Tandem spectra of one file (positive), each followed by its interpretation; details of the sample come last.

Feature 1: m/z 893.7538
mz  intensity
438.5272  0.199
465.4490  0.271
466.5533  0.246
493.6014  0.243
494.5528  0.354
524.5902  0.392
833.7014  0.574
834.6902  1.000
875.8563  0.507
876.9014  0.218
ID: Tentative composition C53H101N2O8+. This ion alone may not settle the call. tR 4026 s.

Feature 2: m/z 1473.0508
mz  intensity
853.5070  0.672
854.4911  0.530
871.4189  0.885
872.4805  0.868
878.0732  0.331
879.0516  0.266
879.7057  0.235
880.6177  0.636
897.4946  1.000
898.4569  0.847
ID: Tentative composition C81H152NO17P2+. Much of the strong signal is not assigned to this ion. tR 4028 s.

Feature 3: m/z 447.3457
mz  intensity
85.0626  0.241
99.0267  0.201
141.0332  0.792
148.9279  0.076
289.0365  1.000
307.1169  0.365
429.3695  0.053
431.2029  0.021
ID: Tentative composition C28H47O4+. This scan alone may not settle the call. Much of the strong signal is not assigned to this ion. tR 4036 s.

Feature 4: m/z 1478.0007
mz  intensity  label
95.0854  0.063  C7H11+
109.1012  0.037
176.9929  0.047  C3H7NaO5P+
195.0035  0.034
256.9589  0.123  C3H8NaO8P2+
265.2530  0.089  C18H33O+
274.9697  1.000  C3H10NaO9P2+
601.5201  0.479
602.5229  0.035
603.5352  0.496
ID: Tentatively the lipid CL 72:5 (C81H148O17P2, [M+Na]+). tR 4036 s.

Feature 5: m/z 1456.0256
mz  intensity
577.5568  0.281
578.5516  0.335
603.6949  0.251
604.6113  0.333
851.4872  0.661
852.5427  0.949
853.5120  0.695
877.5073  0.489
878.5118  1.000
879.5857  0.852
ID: Tentative composition C81H149O17P2+. This ion alone may not settle the call. Much of the strong signal is not assigned to this ion. tR 4039 s.

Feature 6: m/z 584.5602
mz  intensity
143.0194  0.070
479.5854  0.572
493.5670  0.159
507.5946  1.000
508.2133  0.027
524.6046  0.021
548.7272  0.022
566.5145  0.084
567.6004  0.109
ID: Tentative composition C36H74NO4+. This scan alone may not settle the call. Much of the strong signal is not assigned to this ion. tR 4041 s.

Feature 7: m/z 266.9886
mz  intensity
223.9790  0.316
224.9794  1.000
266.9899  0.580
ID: Likely inorganic or metal-containing ion. tR 4041 s.

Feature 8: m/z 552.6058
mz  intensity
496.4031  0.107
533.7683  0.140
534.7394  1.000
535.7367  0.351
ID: Likely inorganic or metal-containing ion. tR 4047 s.

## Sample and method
Sample origin: Homo sapiens
Instrument: LTQ Orbitrap Velos
Time: 12 hours
Material: Calu-3 2B4 cells
Treatment: MERS-CoV delta16 mutant infection
Method: lipidomics, positive mode
Title: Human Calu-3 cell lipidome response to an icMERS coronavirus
